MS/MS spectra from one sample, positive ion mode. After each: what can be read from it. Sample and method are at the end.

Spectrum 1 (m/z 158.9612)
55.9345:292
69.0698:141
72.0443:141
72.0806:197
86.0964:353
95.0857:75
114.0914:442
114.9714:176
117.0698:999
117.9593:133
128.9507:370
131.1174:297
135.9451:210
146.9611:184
Probably not a sample metabolite as such: iron adduct ion, FeC3H5NO3+. A better scan would help confirm this. Estimated probability 0.95. It comes off at 5.5 min.

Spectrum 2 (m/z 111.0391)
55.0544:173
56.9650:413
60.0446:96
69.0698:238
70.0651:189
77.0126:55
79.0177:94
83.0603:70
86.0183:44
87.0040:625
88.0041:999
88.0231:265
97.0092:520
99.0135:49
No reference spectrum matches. No confident formula. Small ions: 60.0446 C2H6NO+. It comes off at 5.5 min.

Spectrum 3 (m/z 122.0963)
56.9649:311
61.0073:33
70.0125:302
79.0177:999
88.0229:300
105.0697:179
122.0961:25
Tentative composition C8H12N+. The call may need more than this one scan. Much of the strong signal is not assigned to this ion. It comes off at 5.5 min.

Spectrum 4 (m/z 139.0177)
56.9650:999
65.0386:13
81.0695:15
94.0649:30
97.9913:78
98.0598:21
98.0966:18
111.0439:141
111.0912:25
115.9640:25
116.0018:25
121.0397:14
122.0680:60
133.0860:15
Probably not a sample metabolite as such: calcium adduct ion, CaC4H7N2O+. A better scan would help confirm this. Estimated probability 0.90. It comes off at 5.5 min.

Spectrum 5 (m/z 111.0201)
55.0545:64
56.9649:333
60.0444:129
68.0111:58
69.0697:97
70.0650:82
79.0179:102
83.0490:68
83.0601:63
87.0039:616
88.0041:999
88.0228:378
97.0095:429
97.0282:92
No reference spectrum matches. No confident formula. It comes off at 5.5 min.

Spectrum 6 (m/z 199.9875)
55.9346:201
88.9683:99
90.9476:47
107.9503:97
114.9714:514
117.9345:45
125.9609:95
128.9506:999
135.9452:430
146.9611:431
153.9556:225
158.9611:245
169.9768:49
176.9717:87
Reads as inorganic or metal-containing ion. Estimated probability 0.80. It comes off at 5.6 min.

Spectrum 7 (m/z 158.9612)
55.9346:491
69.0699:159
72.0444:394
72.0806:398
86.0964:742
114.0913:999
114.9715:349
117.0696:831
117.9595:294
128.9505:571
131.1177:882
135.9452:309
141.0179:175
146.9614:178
Probably not a sample metabolite as such: iron adduct ion, FeC3H5NO3+. A better scan would help confirm this. Estimated probability 0.95. It comes off at 5.6 min.

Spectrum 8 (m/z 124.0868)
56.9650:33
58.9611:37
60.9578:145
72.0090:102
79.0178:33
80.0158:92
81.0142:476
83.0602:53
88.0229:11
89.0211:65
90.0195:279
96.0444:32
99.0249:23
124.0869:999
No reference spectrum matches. No confident formula. Small ions: 83.0602 C4H7N2+. It comes off at 5.6 min.

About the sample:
Species: Nicotiana benthamiana
Instrument: Q Exactive
Study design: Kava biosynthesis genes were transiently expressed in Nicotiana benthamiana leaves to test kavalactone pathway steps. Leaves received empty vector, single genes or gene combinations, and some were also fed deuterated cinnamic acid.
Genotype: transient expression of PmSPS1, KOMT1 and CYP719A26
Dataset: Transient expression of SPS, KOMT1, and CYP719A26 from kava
